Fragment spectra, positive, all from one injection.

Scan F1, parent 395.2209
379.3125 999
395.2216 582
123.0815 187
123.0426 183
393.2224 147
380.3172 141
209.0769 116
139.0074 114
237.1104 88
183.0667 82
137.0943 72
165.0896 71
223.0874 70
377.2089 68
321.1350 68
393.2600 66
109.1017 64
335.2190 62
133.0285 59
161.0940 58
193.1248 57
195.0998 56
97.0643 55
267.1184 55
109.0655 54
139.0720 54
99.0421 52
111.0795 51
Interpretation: Low-mass fragments fit 109.1017 C8H13+, 109.0655 C7H9O+. No confident formula. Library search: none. It comes off at 372 s.

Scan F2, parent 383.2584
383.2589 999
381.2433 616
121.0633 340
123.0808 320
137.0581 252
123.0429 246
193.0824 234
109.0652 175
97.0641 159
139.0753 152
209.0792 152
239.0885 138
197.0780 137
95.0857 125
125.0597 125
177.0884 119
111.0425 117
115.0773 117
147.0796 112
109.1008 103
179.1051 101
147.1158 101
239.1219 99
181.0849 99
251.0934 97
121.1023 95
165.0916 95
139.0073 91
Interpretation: Ion formula probably C25H35O3+. It comes off at 376 s.

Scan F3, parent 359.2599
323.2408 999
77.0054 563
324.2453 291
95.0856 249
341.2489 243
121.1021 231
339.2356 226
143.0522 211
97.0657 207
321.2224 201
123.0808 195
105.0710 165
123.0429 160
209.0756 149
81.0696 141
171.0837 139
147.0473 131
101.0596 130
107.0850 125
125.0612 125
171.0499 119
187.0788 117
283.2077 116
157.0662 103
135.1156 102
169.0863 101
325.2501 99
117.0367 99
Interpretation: Precursor loses H2O to 341.2489. Low-mass fragments fit 107.0850 C8H11+, 97.0657 C6H9O+, 95.0856 C7H11+, 81.0696 C6H9+. Formula candidates: C20H39O3S+ 0.26. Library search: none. It comes off at 381 s.

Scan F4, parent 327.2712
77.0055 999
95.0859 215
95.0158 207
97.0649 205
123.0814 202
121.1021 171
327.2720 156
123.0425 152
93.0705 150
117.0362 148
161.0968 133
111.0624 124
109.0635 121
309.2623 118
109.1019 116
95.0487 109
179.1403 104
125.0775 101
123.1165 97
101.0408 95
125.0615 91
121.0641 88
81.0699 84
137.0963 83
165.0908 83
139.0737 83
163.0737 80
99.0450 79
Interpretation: Low-mass fragments fit 123.1165 C9H15+, 109.1019 C8H13+, 99.0450 C5H7O2+, 95.0859 C7H11+, 93.0705 C7H9+, 81.0699 C6H9+. Formula candidates: C20H39OS+ 0.10. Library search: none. It comes off at 381 s.

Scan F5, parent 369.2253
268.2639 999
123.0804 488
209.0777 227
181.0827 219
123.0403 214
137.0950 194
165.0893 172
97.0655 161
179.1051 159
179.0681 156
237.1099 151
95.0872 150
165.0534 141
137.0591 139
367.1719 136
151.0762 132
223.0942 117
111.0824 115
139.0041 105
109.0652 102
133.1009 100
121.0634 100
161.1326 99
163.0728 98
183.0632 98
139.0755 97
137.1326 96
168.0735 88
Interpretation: Low-mass fragments fit 161.1326 C12H17+, 151.0762 C9H11O2+, 137.1326 C10H17+, 133.1009 C10H13+, 109.0652 C7H9O+, 97.0655 C6H9O+. No confident formula. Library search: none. It comes off at 382 s.

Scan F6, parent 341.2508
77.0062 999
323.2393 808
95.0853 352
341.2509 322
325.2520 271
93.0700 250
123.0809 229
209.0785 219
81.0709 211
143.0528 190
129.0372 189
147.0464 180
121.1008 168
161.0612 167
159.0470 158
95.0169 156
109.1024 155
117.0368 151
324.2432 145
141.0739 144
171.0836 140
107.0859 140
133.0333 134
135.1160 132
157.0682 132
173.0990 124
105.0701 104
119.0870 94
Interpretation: Precursor loses H2O to 323.2393. Low-mass fragments fit 107.0859 C8H11+, 105.0701 C8H9+, 95.0853 C7H11+, 93.0700 C7H9+, 81.0709 C6H9+. Formula candidates: C20H37O2S+ 0.12. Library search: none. It comes off at 391 s.

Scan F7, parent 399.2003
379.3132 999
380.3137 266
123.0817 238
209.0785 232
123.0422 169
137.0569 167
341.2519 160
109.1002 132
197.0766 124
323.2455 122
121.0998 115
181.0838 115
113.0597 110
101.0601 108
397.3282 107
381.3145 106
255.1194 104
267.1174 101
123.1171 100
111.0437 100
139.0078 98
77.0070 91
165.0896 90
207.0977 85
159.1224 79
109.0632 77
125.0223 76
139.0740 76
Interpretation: Low-mass fragments fit 123.1171 C9H15+, 101.0601 C5H9O2+. No confident formula. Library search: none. It comes off at 402 s.

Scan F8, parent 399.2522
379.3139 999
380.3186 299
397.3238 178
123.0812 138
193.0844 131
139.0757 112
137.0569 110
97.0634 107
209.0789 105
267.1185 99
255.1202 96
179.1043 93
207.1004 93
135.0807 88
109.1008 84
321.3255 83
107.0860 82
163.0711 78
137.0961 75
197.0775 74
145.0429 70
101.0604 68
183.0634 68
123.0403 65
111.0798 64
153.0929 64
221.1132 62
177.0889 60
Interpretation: Ion formula probably C25H35O4+. The call may need more than this one scan. Some main peaks are unassigned, so the spectrum may be mixed. It comes off at 412 s.

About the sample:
Instrument: maXis
Method: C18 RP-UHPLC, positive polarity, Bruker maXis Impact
Run type: blank
Dataset: CIAO C18-LC-MS/MS Positive Polarity
